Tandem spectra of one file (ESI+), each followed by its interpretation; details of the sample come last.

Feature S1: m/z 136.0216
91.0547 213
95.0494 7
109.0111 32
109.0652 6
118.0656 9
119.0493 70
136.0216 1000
Tentative composition C7H6NS+. RT = 118 s

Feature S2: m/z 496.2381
69.0489 22
124.0758 146 <C7H10NO+>
138.0911 46 <C8H12NO+>
139.0750 38
156.1019 1000 <C8H14NO2+>
242.1385 230 <C12H20NO4+>
260.1494 84 <C12H22NO5+>
302.8277 27
Tentative composition C21H38NO12+. Class: Organooxygen compounds. Confidence 0.73. RT = 106 s

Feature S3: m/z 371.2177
57.0341 29
61.0292 48 <C2H5O2+>
69.0341 85 <C4H5O+>
70.0656 57 <C4H8N+>
73.0475 146
85.0288 276 <C4H5O2+>
87.0446 31
88.0763 30
91.0578 446
96.0813 67 <C6H10N+>
97.0288 91 <C5H5O2+>
108.0810 372 <C7H10N+>
109.0286 38
110.0967 776 <C7H12N+>
114.0918 134 <C6H12NO+>
122.0966 57 <C8H12N+>
127.0393 87 <C6H7O3+>
134.0965 1000 <C9H12N+>
136.1119 115 <C9H14N+>
145.0501 39
148.1123 30
150.0911 74 <C9H12NO+>
152.1067 50 <C9H14NO+>
167.0560 46 <C5H11O6+>
176.1070 64 <C11H14NO+>
209.1647 738 <C12H21N2O+>
236.1285 55 <C13H18NO3+>
251.1751 92 <C14H23N2O2+>
254.1382 83 <C13H20NO4+>
268.9778 48
285.0099 205
296.1504 34
303.0193 34
335.1968 59 <C18H27N2O4+>
355.0704 35
371.2153 179 <C18H31N2O6+ (precursor)>
Tentative composition C18H31N2O6+. Confidence 0.53. RT = 117 s

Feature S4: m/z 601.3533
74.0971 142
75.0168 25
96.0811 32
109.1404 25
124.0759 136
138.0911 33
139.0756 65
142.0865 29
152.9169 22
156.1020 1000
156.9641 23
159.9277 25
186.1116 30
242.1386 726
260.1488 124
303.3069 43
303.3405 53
Small ions: 156.1020 C8H14NO2+, 139.0756 C8H11O2+, 124.0759 C7H10NO+. Formula: undetermined. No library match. RT = 108 s

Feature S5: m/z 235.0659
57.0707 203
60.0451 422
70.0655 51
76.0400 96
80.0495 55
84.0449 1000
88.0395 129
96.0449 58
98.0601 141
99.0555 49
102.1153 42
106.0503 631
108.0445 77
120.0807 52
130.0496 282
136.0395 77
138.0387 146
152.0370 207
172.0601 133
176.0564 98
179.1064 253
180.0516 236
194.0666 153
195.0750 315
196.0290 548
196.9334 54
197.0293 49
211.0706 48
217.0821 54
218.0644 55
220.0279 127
Small ions: 120.0807 C8H10N+, 108.0445 C6H6NO+, 106.0503 C3H8NO3+, 96.0449 C5H6NO+, 80.0495 C5H6N+. Formula: undetermined. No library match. RT = 115 s

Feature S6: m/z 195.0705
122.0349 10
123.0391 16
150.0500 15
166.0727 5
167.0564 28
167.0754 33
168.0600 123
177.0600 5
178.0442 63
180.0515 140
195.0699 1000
Ion formula C7H8N5O2+; adduct and structure open. The selected precursor is its M+1 isotope peak. RT = 113 s

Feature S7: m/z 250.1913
52.8924 22
70.0657 1000 <C4H8N+>
72.0813 44 <C4H10N+>
81.0705 31
84.0448 146 <C4H6NO+>
85.0481 27
94.0653 92 <C6H8N+>
94.9479 23
102.0549 34
112.0759 650 <C6H10NO+>
114.0920 34
120.0809 629 <C8H10N+>
121.0697 24
124.0473 32
169.1333 61 <C9H17N2O+>
204.0911 47
250.1910 126 <C14H24N3O+ (precursor)>
Ion C14H24N3O+, likely [M+H]+ of C14H23N3O; structure open. Confidence 0.76. RT = 108 s

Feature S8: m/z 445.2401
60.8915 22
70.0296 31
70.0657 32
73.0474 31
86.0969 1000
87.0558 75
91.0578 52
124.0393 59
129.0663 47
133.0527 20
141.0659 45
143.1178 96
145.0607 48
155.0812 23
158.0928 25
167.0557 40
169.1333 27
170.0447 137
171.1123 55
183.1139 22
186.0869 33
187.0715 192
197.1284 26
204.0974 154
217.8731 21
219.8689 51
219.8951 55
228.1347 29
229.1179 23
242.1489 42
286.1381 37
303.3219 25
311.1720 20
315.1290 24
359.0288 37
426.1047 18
Small ions: 143.1178 C7H15N2O+, 124.0393 C6H6NO2+, 87.0558 C3H7N2O+, 86.0969 C5H12N+. Commonly read as 86.0969 (leucine or isoleucine immonium), though other structures fit. Formula: undetermined. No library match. RT = 110 s

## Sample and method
Sample origin: Synechococcus elongatus
Mass spectrometer: Q Exactive HF
Preparation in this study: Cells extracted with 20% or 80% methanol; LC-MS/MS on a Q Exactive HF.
Genotype: wild type
Strain: PCC 7942
Extract: 20% methanol
Title: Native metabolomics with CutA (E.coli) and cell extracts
Keywords: Native metabolomics, CutA
Repository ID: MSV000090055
